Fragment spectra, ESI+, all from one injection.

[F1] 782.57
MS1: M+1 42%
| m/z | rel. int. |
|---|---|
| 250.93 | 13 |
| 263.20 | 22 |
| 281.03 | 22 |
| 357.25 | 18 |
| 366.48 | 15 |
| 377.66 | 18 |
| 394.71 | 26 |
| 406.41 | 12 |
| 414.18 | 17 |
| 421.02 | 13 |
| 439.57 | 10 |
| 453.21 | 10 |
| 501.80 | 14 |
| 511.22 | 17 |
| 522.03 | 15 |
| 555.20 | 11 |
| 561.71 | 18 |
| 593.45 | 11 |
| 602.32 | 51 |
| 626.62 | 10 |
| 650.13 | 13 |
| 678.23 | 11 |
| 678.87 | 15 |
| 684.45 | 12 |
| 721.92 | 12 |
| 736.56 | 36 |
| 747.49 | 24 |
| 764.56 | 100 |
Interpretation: Best ion formula, uncertain: C44H81NO8P+. This scan alone may not settle the call. tR 96.3 min. CE 35.

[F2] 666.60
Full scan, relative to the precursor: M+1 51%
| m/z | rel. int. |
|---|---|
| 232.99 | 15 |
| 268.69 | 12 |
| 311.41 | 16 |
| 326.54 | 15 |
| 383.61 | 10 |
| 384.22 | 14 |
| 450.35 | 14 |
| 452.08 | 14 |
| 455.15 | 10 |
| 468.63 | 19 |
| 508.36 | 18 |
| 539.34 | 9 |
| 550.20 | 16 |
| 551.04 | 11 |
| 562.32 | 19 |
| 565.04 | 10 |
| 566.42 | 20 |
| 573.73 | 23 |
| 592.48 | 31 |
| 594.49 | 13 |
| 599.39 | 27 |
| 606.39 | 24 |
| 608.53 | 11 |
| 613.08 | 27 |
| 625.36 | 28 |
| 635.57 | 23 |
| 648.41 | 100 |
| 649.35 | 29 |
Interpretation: Best ion formula, uncertain: C41H80NO5+. The call may need more than this one scan. tR 96.9 min. CE 35.

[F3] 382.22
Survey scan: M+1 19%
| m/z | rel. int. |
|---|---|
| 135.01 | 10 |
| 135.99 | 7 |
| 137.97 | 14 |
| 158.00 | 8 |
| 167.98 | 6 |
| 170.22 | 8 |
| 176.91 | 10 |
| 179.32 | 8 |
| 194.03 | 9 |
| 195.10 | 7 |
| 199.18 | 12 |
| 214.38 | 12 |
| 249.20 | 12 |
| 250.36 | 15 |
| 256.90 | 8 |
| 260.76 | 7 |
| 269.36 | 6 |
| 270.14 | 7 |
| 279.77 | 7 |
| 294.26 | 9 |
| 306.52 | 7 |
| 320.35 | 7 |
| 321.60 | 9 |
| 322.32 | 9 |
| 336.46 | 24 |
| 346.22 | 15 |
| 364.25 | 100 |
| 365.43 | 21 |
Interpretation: Best ion formula, uncertain: C20H32NO6+. The call may need more than this one scan. tR 96.3 min. CE 35.

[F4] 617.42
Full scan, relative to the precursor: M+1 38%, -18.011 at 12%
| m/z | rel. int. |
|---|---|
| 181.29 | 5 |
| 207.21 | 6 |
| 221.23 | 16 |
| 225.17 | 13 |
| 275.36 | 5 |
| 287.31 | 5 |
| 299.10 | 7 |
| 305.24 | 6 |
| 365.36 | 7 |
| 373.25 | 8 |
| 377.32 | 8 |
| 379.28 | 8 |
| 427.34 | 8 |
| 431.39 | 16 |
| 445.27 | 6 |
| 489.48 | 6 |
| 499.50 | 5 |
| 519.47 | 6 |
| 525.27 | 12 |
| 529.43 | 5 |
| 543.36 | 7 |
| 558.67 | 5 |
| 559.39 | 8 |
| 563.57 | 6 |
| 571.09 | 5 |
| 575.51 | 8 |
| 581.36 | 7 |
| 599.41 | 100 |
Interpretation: Best ion formula, uncertain: C40H57O5+. The call may need more than this one scan. tR 96.5 min. CE 35.
Structure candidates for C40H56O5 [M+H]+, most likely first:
- 16% Fucoxanthinol, CC(C=C=C1C(C)(C)CC(O)CC1(C)O)=CC=CC(C)=CC=CC=C(C)C=CC=C(C)C(=O)CC12OC1(C)CC(O)CC2(C)C
- 6% CC(C=CC=C(C#CC1C(C)=CC(O)CC1(C)C)CO)=CC=CC=C(C)C=CC=C(C)C(=O)CC1C(C)(C)CC(O)CC1(C)O
- 3% Allenicmytiloxanthin, CC(C=C=C1C(C)(C)CC(O)CC1(C)O)=CC=CC(C)=CC=CC=C(C)C=CC=C(C)C(O)=CC(=O)C1(C)CC(O)CC1(C)C
- 75% something else

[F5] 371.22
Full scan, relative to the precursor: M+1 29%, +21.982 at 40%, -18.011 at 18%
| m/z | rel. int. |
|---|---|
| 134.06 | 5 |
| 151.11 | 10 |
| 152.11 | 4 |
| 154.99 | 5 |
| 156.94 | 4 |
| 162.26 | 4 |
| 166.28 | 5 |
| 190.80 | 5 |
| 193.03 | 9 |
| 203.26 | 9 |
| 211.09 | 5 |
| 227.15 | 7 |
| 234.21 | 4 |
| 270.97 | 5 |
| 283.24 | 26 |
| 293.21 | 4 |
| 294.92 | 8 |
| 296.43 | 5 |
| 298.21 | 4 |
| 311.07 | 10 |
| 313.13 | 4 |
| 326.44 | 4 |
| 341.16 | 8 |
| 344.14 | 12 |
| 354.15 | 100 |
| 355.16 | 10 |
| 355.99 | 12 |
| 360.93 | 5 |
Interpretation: Best ion formula, uncertain: C23H31O4+. Another ion of the same compound would help confirm this. tR 96.3 min. CE 35.

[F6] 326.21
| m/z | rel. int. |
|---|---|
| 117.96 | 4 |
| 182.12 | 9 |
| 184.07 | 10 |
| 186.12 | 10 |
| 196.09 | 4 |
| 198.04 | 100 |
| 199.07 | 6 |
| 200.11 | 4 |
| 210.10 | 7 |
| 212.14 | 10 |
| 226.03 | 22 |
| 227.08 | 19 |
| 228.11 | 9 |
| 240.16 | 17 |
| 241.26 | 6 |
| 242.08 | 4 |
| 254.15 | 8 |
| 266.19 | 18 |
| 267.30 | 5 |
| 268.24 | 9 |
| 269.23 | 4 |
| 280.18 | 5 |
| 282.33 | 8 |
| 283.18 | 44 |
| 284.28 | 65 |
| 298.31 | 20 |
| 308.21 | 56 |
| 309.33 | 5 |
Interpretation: The ion is C21H28NO2+. This scan alone may not settle the call. tR 96.8 min. CE 35.

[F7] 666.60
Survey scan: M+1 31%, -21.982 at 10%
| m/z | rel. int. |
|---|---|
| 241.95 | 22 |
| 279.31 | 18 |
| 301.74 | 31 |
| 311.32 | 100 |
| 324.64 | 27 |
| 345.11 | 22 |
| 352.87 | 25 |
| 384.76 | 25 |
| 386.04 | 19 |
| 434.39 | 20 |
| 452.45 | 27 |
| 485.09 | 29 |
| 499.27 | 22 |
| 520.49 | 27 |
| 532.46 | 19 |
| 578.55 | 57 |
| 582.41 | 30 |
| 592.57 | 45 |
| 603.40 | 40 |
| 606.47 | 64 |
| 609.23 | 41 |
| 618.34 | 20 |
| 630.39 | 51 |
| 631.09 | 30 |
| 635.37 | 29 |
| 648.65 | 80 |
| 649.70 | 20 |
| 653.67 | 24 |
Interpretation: Best ion formula, uncertain: C41H80NO5+. The call may need more than this one scan. tR 96.6 min. CE 35.

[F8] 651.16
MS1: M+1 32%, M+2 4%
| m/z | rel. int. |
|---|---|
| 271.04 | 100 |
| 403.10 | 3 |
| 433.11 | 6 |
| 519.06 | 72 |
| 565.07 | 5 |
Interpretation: Best ion formula, uncertain: C29H31O17+. The call may need more than this one scan. tR 96.7 min. CE 35.

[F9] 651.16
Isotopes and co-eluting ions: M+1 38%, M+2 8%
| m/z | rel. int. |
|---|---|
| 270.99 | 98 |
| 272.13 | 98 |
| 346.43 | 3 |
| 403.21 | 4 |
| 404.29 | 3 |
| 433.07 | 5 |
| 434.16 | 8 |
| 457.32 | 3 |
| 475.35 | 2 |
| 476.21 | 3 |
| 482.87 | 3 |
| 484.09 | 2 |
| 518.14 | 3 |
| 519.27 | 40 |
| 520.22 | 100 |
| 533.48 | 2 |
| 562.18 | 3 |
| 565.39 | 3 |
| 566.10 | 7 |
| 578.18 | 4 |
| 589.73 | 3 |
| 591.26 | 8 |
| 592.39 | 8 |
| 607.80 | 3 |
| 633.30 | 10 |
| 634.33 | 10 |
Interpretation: Best ion formula, uncertain: C29H31O17+. The call may need more than this one scan. tR 96.9 min. CE 35.

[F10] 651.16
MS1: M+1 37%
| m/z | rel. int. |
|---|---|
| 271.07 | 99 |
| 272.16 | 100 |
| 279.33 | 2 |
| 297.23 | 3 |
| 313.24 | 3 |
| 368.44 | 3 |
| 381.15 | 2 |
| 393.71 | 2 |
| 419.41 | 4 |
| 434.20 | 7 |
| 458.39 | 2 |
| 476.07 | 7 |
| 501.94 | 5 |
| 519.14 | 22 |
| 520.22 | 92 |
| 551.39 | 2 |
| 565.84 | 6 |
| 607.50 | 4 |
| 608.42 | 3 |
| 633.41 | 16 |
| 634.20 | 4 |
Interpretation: Best ion formula, uncertain: C29H31O17+. The call may need more than this one scan. tR 96.8 min. CE 35.

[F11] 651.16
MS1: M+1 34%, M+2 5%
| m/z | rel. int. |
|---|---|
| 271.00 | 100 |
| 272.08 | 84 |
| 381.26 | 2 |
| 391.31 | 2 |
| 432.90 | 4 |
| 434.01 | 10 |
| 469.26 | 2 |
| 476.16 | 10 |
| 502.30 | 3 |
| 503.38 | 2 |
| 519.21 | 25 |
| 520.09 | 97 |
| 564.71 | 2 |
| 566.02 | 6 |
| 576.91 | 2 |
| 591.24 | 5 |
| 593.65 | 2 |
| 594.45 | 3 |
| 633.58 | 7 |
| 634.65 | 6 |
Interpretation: Best ion formula, uncertain: C29H31O17+. The call may need more than this one scan. tR 96.9 min. CE 35.

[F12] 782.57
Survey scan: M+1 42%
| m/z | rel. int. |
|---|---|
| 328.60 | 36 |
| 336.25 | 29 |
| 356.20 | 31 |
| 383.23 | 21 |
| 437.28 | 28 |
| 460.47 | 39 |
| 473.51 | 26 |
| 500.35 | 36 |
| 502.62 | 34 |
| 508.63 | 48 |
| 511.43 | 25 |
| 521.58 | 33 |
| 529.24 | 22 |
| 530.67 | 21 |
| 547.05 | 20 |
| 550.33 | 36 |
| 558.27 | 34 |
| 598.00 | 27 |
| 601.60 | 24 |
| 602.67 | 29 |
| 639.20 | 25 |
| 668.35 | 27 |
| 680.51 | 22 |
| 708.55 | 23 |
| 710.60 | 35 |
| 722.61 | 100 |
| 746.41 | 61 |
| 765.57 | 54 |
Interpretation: Best ion formula, uncertain: C44H81NO8P+. This scan alone may not settle the call. tR 96.4 min. CE 35.

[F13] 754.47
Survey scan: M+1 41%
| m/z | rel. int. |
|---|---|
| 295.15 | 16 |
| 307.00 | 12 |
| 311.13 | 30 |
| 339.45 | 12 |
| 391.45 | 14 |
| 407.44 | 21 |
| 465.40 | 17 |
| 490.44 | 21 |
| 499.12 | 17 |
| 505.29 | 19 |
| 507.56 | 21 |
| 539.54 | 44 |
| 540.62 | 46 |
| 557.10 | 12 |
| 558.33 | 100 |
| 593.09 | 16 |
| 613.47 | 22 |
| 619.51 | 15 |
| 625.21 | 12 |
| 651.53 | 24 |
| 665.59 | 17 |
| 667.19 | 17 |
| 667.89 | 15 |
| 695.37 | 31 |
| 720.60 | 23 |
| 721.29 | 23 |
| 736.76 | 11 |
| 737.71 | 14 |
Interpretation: Best ion formula, uncertain: C40H68NO12+. Another ion of the same compound would help confirm this. tR 97.1 min. CE 35.

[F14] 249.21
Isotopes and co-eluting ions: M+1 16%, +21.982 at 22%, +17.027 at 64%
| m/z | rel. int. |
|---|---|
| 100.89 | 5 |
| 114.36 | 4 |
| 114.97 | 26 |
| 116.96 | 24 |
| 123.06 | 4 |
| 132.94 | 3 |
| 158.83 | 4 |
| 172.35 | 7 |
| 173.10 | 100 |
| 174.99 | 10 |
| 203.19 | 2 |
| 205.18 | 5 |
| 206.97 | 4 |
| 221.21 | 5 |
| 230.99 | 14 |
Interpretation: Best ion formula, uncertain: C13H29O4+. The call may need more than this one scan. tR 96.7 min. CE 35.

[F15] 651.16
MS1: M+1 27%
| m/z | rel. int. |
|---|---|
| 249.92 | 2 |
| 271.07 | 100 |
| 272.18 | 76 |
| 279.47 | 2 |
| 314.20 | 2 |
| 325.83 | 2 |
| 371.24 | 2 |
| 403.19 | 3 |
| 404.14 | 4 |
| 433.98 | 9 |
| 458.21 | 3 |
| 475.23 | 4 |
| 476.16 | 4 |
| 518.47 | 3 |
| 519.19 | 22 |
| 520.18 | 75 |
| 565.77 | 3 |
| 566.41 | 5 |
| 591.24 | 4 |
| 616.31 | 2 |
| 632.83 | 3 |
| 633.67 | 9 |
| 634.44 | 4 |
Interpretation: The ion is C29H31O17+. This scan alone may not settle the call. tR 96.3 min. CE 35.

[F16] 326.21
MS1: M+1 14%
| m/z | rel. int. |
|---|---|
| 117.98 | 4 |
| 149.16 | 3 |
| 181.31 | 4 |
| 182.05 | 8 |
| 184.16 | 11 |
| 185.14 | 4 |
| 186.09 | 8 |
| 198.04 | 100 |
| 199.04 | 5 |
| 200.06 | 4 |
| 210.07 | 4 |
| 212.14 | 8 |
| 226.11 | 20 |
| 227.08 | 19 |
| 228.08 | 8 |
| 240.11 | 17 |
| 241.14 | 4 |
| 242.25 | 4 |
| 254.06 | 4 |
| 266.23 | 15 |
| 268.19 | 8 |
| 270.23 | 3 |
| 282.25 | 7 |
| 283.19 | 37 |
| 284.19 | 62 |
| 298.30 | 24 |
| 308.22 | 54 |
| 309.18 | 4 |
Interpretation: The ion is C21H28NO2+. This scan alone may not settle the call. tR 96.8 min. CE 35.

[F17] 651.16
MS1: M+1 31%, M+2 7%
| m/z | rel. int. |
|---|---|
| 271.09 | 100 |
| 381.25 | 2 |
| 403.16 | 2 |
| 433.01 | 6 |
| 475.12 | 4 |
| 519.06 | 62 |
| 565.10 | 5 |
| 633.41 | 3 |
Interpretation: The ion is C29H31O17+. This scan alone may not settle the call. tR 96.6 min. CE 35.

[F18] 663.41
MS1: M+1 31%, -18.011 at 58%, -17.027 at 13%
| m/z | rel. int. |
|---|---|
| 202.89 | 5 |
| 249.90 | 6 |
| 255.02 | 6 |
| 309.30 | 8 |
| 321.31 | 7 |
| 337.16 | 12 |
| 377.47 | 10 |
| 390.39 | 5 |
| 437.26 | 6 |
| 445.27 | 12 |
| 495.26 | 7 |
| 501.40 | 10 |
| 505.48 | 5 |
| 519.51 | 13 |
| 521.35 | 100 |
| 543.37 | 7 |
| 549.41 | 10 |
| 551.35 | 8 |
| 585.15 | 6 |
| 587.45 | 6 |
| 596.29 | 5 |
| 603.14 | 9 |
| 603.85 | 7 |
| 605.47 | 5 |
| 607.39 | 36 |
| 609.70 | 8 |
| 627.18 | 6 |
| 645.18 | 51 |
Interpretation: Best ion formula, uncertain: C30H64O13P+. The call may need more than this one scan. tR 96.7 min. CE 35.

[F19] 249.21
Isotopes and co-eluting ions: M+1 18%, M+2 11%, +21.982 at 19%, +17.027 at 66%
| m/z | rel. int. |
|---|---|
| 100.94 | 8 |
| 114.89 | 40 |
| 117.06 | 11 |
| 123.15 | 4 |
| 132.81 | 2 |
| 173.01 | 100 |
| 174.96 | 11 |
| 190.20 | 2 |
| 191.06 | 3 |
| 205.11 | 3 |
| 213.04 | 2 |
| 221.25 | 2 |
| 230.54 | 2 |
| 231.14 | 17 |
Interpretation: Best ion formula, uncertain: C13H29O4+. The call may need more than this one scan. tR 96.8 min. CE 35.

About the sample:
Listed for the study as a whole: Petroselinum crispum, blank sample
Mass spectrometer: LTQ-FT (Thermo Fisher Scientific)
Run details: cultivar: Paramount; organism: Petroselinum crispum; treatment: greenhouse grown, 15N labeled; tissue: shoot
Project: LC-MS analysis of parsley
